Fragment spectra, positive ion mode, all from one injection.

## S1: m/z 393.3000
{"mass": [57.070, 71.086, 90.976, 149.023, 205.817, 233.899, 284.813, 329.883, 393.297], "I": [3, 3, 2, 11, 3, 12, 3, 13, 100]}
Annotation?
C22H42NaO4+; most likely C22H42O4 as [M+Na]+. No structure assigned. Retention 560 s.

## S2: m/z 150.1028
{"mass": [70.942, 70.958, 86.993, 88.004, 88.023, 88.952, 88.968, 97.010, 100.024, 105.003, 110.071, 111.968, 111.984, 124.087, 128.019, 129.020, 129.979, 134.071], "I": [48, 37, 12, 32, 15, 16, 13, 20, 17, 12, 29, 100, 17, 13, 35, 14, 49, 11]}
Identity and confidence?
Ion formula probably C8H12N3+. This spectrum alone may not be enough to confirm it. Some main peaks are unassigned, so the spectrum may be mixed. Retention 295 s.

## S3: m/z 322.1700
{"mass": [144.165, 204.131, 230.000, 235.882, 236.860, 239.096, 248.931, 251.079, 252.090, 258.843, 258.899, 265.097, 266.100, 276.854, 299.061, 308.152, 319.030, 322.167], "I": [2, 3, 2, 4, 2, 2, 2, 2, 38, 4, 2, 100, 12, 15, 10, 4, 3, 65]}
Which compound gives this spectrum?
Reads as siloxane background ion. A better scan would help confirm this. Estimated probability 0.87. Retention 493 s.

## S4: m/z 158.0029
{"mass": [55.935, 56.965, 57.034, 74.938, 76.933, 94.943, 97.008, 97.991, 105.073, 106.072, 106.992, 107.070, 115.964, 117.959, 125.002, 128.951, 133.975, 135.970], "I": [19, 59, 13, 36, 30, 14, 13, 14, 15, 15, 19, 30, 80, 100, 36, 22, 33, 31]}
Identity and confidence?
Reads as inorganic or metal-containing ion. Estimated probability 0.80. Retention 330 s.

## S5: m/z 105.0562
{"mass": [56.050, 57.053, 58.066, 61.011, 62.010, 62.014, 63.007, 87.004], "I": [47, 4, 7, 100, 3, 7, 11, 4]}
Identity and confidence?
No formula scored well. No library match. Retention 28 s.

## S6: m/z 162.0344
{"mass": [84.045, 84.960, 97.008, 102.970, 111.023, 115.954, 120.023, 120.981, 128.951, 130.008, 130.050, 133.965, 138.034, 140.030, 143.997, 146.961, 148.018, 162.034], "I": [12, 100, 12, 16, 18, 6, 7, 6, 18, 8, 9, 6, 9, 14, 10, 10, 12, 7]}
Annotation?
Reads as calcium adduct ion (CaC6H8N3+). Estimated probability 0.56. Retention 21 s.

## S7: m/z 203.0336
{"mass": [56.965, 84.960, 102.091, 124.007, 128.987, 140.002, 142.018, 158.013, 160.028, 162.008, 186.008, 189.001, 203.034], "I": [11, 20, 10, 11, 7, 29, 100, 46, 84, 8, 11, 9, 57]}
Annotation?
Reads as calcium adduct ion (CaC5H11N2O4+). Estimated probability 0.81. Retention 19 s.

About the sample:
Source given for the study: food fermentation metagenome
MS platform: Q Exactive
Preparation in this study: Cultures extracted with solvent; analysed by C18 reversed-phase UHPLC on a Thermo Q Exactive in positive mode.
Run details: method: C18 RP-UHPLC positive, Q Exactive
Dataset: cheese cultures - Jan 2018
Keywords: cheese, bacteria, fungi, untargeted
